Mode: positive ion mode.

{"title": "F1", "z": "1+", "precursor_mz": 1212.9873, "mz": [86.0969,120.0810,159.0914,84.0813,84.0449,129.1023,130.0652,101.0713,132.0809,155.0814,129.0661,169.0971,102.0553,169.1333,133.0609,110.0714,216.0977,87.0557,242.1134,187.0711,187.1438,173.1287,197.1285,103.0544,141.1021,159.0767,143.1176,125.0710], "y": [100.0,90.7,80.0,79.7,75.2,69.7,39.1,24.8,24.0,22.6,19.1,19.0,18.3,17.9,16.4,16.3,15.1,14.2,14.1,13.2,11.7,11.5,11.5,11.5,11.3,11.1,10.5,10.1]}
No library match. Formula: undetermined. By mass alone: 173.1287 C8H17N2O2+, 159.0767 C6H11N2O3+, 132.0809 C9H10N+, 130.0652 C9H8N+, 129.1023 C6H13N2O+, 129.0661 C5H9N2O2+, 125.0710 C6H9N2O+, 120.0810 C8H10N+, 110.0714 C5H8N3+, 103.0544 C8H7+, 102.0553 C4H8NO2+, 101.0713 C4H9N2O+, 87.0557 C3H7N2O+, 86.0969 C5H12N+, 84.0813 C5H10N+, 84.0449 C4H6NO+. It comes off at 34 s.

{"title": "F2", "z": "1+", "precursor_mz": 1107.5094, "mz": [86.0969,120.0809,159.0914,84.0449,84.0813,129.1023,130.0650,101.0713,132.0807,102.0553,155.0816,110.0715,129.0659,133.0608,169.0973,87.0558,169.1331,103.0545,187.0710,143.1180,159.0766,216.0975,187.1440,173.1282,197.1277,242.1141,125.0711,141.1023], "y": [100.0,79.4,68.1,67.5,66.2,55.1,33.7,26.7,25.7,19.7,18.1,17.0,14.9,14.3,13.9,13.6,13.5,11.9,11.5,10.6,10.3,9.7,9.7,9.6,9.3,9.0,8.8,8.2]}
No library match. Formula: undetermined. By mass alone: 169.0973 C8H13N2O2+, 159.0766 C6H11N2O3+, 155.0816 C7H11N2O2+, 143.1180 C7H15N2O+, 141.1023 C7H13N2O+, 132.0807 C9H10N+, 130.0650 C9H8N+, 129.1023 C6H13N2O+, 129.0659 C5H9N2O2+, 125.0711 C6H9N2O+, 120.0809 C8H10N+, 110.0715 C5H8N3+, 103.0545 C8H7+, 102.0553 C4H8NO2+, 101.0713 C4H9N2O+, 87.0558 C3H7N2O+, 86.0969 C5H12N+, 84.0813 C5H10N+, 84.0449 C4H6NO+. It comes off at 34 s.

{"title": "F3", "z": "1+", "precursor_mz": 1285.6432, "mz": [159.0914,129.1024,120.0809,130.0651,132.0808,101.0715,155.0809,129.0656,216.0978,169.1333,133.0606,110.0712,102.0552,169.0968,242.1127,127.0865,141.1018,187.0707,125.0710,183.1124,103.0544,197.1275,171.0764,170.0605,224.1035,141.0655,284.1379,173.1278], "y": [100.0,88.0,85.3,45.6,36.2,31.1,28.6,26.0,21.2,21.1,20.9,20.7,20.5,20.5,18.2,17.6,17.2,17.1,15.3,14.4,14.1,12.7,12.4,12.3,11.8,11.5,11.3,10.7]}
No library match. Formula: undetermined. By mass alone: 171.0764 C7H11N2O3+, 132.0808 C9H10N+, 130.0651 C9H8N+, 129.1024 C6H13N2O+, 127.0865 C6H11N2O+, 125.0710 C6H9N2O+, 120.0809 C8H10N+, 110.0712 C5H8N3+, 103.0544 C8H7+, 102.0552 C4H8NO2+, 101.0715 C4H9N2O+. It comes off at 35 s.

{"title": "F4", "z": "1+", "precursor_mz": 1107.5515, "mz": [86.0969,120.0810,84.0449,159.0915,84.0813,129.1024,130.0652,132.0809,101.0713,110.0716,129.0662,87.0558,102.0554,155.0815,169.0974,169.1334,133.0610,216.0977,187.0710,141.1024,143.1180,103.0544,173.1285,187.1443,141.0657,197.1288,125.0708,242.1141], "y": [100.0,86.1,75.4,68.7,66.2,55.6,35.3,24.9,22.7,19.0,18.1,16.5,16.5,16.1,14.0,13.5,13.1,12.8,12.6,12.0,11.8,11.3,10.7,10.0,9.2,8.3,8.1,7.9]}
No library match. Formula: undetermined. By mass alone: 173.1285 C8H17N2O2+, 169.0974 C8H13N2O2+, 155.0815 C7H11N2O2+, 143.1180 C7H15N2O+, 141.1024 C7H13N2O+, 132.0809 C9H10N+, 130.0652 C9H8N+, 129.1024 C6H13N2O+, 129.0662 C5H9N2O2+, 125.0708 C6H9N2O+, 120.0810 C8H10N+, 110.0716 C5H8N3+, 103.0544 C8H7+, 102.0554 C4H8NO2+, 101.0713 C4H9N2O+, 87.0558 C3H7N2O+, 86.0969 C5H12N+, 84.0813 C5H10N+, 84.0449 C4H6NO+. It comes off at 35 s.

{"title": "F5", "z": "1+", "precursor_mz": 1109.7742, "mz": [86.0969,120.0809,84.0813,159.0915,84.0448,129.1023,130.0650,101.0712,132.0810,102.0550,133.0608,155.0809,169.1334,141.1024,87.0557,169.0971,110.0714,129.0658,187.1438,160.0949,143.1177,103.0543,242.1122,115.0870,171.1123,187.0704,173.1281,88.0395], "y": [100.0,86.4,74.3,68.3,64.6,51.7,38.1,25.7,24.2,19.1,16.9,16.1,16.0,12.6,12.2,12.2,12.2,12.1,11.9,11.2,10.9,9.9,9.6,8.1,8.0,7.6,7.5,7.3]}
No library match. Formula: undetermined. By mass alone: 141.1024 C7H13N2O+, 132.0810 C9H10N+, 129.1023 C6H13N2O+, 129.0658 C5H9N2O2+, 120.0809 C8H10N+, 115.0870 C5H11N2O+, 110.0714 C5H8N3+, 103.0543 C8H7+, 102.0550 C4H8NO2+, 101.0712 C4H9N2O+, 88.0395 C3H6NO2+, 87.0557 C3H7N2O+, 86.0969 C5H12N+, 84.0813 C5H10N+, 84.0448 C4H6NO+. It comes off at 35 s.

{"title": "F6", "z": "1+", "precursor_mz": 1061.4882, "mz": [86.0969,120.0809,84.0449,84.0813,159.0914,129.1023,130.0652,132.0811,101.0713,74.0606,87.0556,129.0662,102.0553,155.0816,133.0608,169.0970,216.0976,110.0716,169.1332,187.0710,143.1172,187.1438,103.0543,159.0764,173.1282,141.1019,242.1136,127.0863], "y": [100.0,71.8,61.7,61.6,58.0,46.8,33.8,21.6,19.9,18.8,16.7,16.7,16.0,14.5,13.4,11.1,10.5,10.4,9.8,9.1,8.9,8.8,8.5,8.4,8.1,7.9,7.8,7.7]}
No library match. Formula: undetermined. By mass alone: 159.0764 C6H11N2O3+, 155.0816 C7H11N2O2+, 132.0811 C9H10N+, 130.0652 C9H8N+, 129.1023 C6H13N2O+, 129.0662 C5H9N2O2+, 120.0809 C8H10N+, 110.0716 C5H8N3+, 103.0543 C8H7+, 102.0553 C4H8NO2+, 101.0713 C4H9N2O+, 87.0556 C3H7N2O+, 86.0969 C5H12N+, 84.0813 C5H10N+, 84.0449 C4H6NO+, 74.0606 C3H8NO+. It comes off at 36 s.

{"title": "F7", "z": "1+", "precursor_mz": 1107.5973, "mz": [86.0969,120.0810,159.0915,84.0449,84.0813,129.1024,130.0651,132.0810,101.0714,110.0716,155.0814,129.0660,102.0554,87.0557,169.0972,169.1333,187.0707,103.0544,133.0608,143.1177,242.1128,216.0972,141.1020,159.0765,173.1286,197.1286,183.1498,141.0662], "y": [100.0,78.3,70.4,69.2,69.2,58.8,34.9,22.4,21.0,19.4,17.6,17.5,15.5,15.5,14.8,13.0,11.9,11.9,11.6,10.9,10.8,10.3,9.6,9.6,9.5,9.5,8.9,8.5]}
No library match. Formula: undetermined. By mass alone: 173.1286 C8H17N2O2+, 169.0972 C8H13N2O2+, 159.0765 C6H11N2O3+, 141.0662 C6H9N2O2+, 132.0810 C9H10N+, 130.0651 C9H8N+, 129.1024 C6H13N2O+, 129.0660 C5H9N2O2+, 120.0810 C8H10N+, 110.0716 C5H8N3+, 103.0544 C8H7+, 102.0554 C4H8NO2+, 101.0714 C4H9N2O+, 87.0557 C3H7N2O+, 86.0969 C5H12N+, 84.0813 C5H10N+, 84.0449 C4H6NO+. It comes off at 37 s.

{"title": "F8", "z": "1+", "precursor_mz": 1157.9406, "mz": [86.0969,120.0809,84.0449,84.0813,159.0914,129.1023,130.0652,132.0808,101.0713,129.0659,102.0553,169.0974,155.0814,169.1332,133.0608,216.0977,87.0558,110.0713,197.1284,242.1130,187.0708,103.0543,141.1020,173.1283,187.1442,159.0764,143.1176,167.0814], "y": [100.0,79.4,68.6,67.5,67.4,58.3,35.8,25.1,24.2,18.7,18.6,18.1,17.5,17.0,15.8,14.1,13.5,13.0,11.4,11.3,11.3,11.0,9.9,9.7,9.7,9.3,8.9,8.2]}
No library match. Formula: undetermined. By mass alone: 169.0974 C8H13N2O2+, 159.0764 C6H11N2O3+, 132.0808 C9H10N+, 130.0652 C9H8N+, 129.1023 C6H13N2O+, 129.0659 C5H9N2O2+, 120.0809 C8H10N+, 110.0713 C5H8N3+, 103.0543 C8H7+, 102.0553 C4H8NO2+, 101.0713 C4H9N2O+, 87.0558 C3H7N2O+, 86.0969 C5H12N+, 84.0813 C5H10N+, 84.0449 C4H6NO+. It comes off at 37 s.

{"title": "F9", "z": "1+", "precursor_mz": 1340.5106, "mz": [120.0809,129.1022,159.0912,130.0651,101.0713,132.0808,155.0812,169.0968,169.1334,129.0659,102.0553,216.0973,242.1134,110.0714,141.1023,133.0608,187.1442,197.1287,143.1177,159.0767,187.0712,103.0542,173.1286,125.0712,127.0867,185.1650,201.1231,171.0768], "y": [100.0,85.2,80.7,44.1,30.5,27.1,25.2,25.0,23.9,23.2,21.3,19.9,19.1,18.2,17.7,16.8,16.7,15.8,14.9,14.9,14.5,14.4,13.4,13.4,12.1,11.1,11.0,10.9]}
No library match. Formula: undetermined. By mass alone: 173.1286 C8H17N2O2+, 171.0768 C7H11N2O3+, 159.0767 C6H11N2O3+, 141.1023 C7H13N2O+, 132.0808 C9H10N+, 130.0651 C9H8N+, 129.1022 C6H13N2O+, 129.0659 C5H9N2O2+, 127.0867 C6H11N2O+, 125.0712 C6H9N2O+, 120.0809 C8H10N+, 110.0714 C5H8N3+, 103.0542 C8H7+, 102.0553 C4H8NO2+, 101.0713 C4H9N2O+. It comes off at 38 s.

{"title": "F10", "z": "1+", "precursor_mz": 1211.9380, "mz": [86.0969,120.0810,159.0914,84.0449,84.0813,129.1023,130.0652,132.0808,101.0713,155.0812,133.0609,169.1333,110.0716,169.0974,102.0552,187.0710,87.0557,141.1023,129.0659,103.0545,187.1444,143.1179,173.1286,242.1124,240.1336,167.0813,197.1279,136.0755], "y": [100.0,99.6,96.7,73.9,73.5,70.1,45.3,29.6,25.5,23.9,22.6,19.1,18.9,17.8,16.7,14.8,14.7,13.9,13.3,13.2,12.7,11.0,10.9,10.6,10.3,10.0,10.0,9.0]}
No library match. Formula: undetermined. By mass alone: 173.1286 C8H17N2O2+, 169.0974 C8H13N2O2+, 143.1179 C7H15N2O+, 141.1023 C7H13N2O+, 132.0808 C9H10N+, 130.0652 C9H8N+, 129.1023 C6H13N2O+, 129.0659 C5H9N2O2+, 120.0810 C8H10N+, 110.0716 C5H8N3+, 103.0545 C8H7+, 102.0552 C4H8NO2+, 101.0713 C4H9N2O+, 87.0557 C3H7N2O+, 86.0969 C5H12N+, 84.0813 C5H10N+, 84.0449 C4H6NO+. It comes off at 38 s.

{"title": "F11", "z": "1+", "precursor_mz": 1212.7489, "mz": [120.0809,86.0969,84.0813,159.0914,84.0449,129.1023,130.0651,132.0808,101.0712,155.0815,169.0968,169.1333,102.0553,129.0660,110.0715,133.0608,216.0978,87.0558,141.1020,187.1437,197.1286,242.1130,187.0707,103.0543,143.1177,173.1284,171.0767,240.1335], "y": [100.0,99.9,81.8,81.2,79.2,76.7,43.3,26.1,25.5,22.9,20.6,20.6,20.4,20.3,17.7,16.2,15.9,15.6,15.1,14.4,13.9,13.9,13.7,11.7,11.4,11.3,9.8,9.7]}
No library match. Formula: undetermined. By mass alone: 171.0767 C7H11N2O3+, 155.0815 C7H11N2O2+, 132.0808 C9H10N+, 130.0651 C9H8N+, 129.1023 C6H13N2O+, 129.0660 C5H9N2O2+, 120.0809 C8H10N+, 110.0715 C5H8N3+, 103.0543 C8H7+, 102.0553 C4H8NO2+, 101.0712 C4H9N2O+, 87.0558 C3H7N2O+, 86.0969 C5H12N+, 84.0813 C5H10N+, 84.0449 C4H6NO+. It comes off at 40 s.

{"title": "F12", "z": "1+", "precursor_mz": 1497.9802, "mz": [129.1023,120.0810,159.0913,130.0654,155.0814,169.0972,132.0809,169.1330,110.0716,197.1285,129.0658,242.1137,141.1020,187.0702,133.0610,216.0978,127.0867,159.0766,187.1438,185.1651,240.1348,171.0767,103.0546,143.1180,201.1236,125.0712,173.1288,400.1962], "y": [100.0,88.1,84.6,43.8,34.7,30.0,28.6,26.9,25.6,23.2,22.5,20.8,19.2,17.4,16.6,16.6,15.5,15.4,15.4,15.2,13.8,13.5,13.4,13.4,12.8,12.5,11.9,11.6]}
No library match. Formula: undetermined. By mass alone: 173.1288 C8H17N2O2+, 171.0767 C7H11N2O3+, 169.0972 C8H13N2O2+, 159.0766 C6H11N2O3+, 143.1180 C7H15N2O+, 132.0809 C9H10N+, 130.0654 C9H8N+, 129.1023 C6H13N2O+, 129.0658 C5H9N2O2+, 127.0867 C6H11N2O+, 125.0712 C6H9N2O+, 120.0810 C8H10N+, 110.0716 C5H8N3+, 103.0546 C8H7+. It comes off at 40 s.

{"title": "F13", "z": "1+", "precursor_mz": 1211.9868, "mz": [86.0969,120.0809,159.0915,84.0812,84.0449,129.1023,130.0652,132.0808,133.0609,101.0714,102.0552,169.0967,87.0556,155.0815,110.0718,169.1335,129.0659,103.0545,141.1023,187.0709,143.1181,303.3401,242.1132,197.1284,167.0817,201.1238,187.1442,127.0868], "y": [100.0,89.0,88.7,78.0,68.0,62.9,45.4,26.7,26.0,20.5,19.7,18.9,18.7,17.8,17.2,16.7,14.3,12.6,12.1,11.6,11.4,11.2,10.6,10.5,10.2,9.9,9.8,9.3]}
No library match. Formula: undetermined. By mass alone: 167.0817 C8H11N2O2+, 143.1181 C7H15N2O+, 141.1023 C7H13N2O+, 132.0808 C9H10N+, 130.0652 C9H8N+, 129.1023 C6H13N2O+, 129.0659 C5H9N2O2+, 127.0868 C6H11N2O+, 120.0809 C8H10N+, 110.0718 C5H8N3+, 103.0545 C8H7+, 102.0552 C4H8NO2+, 101.0714 C4H9N2O+, 87.0556 C3H7N2O+, 86.0969 C5H12N+, 84.0812 C5H10N+, 84.0449 C4H6NO+. It comes off at 40 s.

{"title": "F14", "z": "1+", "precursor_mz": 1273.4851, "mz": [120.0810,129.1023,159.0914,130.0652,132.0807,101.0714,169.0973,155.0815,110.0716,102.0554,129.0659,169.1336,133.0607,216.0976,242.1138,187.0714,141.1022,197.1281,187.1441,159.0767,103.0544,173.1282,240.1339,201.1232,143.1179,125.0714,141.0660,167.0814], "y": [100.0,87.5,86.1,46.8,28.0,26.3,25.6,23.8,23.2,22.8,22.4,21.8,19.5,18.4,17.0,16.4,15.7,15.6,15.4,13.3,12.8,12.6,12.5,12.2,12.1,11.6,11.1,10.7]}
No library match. Formula: undetermined. By mass alone: 169.1336 C9H17N2O+, 169.0973 C8H13N2O2+, 159.0767 C6H11N2O3+, 155.0815 C7H11N2O2+, 143.1179 C7H15N2O+, 141.1022 C7H13N2O+, 141.0660 C6H9N2O2+, 132.0807 C9H10N+, 130.0652 C9H8N+, 129.1023 C6H13N2O+, 129.0659 C5H9N2O2+, 125.0714 C6H9N2O+, 120.0810 C8H10N+, 110.0716 C5H8N3+, 103.0544 C8H7+, 102.0554 C4H8NO2+, 101.0714 C4H9N2O+. It comes off at 40 s.

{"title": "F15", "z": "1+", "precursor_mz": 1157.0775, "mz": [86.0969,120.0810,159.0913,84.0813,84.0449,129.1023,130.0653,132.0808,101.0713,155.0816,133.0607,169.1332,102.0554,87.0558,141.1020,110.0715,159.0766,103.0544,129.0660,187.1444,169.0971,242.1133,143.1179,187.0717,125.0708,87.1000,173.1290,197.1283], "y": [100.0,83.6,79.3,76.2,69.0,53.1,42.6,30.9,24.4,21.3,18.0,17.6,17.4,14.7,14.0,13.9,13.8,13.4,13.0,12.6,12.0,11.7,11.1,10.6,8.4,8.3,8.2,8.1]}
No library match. Formula: undetermined. By mass alone: 173.1290 C8H17N2O2+, 159.0766 C6H11N2O3+, 155.0816 C7H11N2O2+, 143.1179 C7H15N2O+, 132.0808 C9H10N+, 130.0653 C9H8N+, 129.1023 C6H13N2O+, 129.0660 C5H9N2O2+, 120.0810 C8H10N+, 110.0715 C5H8N3+, 103.0544 C8H7+, 102.0554 C4H8NO2+, 101.0713 C4H9N2O+, 87.0558 C3H7N2O+, 86.0969 C5H12N+, 84.0813 C5H10N+, 84.0449 C4H6NO+. It comes off at 43 s.

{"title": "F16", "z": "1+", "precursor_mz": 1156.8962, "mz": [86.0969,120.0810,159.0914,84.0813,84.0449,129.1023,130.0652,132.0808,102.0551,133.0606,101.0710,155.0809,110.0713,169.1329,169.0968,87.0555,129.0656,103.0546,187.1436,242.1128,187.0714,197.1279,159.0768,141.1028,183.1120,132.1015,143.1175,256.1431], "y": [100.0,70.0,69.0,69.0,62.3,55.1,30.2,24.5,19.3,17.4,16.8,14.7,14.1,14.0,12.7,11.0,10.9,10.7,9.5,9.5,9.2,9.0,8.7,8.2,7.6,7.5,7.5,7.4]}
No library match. Formula: undetermined. By mass alone: 159.0768 C6H11N2O3+, 141.1028 C7H13N2O+, 132.0808 C9H10N+, 130.0652 C9H8N+, 129.1023 C6H13N2O+, 120.0810 C8H10N+, 110.0713 C5H8N3+, 103.0546 C8H7+, 102.0551 C4H8NO2+, 101.0710 C4H9N2O+, 87.0555 C3H7N2O+, 86.0969 C5H12N+, 84.0813 C5H10N+, 84.0449 C4H6NO+. It comes off at 45 s.

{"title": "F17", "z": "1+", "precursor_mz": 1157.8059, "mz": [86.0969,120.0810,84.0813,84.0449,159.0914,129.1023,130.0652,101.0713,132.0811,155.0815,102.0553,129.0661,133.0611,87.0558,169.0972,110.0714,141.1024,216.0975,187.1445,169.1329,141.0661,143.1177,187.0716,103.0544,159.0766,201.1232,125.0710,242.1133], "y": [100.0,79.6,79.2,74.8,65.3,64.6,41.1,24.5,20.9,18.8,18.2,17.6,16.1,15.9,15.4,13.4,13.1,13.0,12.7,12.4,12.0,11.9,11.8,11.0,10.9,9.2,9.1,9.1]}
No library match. Formula: undetermined. By mass alone: 169.0972 C8H13N2O2+, 159.0766 C6H11N2O3+, 141.1024 C7H13N2O+, 141.0661 C6H9N2O2+, 132.0811 C9H10N+, 130.0652 C9H8N+, 129.1023 C6H13N2O+, 129.0661 C5H9N2O2+, 125.0710 C6H9N2O+, 120.0810 C8H10N+, 110.0714 C5H8N3+, 103.0544 C8H7+, 102.0553 C4H8NO2+, 101.0713 C4H9N2O+, 87.0558 C3H7N2O+, 86.0969 C5H12N+, 84.0813 C5H10N+, 84.0449 C4H6NO+. It comes off at 46 s.

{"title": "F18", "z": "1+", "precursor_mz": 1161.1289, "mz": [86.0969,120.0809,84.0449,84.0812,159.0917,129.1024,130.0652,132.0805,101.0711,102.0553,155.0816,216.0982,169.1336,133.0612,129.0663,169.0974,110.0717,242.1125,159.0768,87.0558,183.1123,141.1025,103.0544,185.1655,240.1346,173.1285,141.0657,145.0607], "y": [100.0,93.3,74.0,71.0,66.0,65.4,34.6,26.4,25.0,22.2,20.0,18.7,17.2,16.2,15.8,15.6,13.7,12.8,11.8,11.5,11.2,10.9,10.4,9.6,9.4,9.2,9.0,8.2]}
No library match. Formula: undetermined. By mass alone: 173.1285 C8H17N2O2+, 169.1336 C9H17N2O+, 169.0974 C8H13N2O2+, 159.0917 C10H11N2+, 159.0768 C6H11N2O3+, 155.0816 C7H11N2O2+, 141.1025 C7H13N2O+, 130.0652 C9H8N+, 129.1024 C6H13N2O+, 129.0663 C5H9N2O2+, 120.0809 C8H10N+, 110.0717 C5H8N3+, 103.0544 C8H7+, 102.0553 C4H8NO2+, 101.0711 C4H9N2O+, 87.0558 C3H7N2O+, 86.0969 C5H12N+, 84.0812 C5H10N+, 84.0449 C4H6NO+. It comes off at 47 s.

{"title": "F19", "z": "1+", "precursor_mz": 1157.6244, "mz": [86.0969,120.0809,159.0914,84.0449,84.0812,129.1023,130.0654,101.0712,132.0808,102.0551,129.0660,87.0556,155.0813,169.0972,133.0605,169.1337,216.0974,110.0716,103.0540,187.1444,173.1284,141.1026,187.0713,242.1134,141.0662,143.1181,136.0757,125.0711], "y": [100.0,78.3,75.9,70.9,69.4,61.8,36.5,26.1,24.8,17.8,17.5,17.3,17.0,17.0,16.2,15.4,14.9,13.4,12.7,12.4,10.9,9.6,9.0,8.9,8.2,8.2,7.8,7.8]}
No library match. Formula: undetermined. By mass alone: 169.1337 C9H17N2O+, 169.0972 C8H13N2O2+, 143.1181 C7H15N2O+, 141.1026 C7H13N2O+, 141.0662 C6H9N2O2+, 136.0757 C8H10NO+, 132.0808 C9H10N+, 130.0654 C9H8N+, 129.1023 C6H13N2O+, 129.0660 C5H9N2O2+, 125.0711 C6H9N2O+, 120.0809 C8H10N+, 110.0716 C5H8N3+, 102.0551 C4H8NO2+, 101.0712 C4H9N2O+, 87.0556 C3H7N2O+, 86.0969 C5H12N+, 84.0812 C5H10N+, 84.0449 C4H6NO+. It comes off at 48 s.

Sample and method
Instrument: Q Exactive HF
Study design: Method validation of native metabolomics, where chymotrypsin is infused post-column to detect protein-small molecule binding. Runs include a cyanobacterial crude extract, blanks, QC and standards or purified compounds tested for binding.
Sample metadata: material: galinamide; dose: 10 ug/mL; run type: standard
Title: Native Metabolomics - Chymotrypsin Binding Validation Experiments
Tags: Native Metabolomics, Protease Binder, Protein-Metabolite Interaction
MassIVE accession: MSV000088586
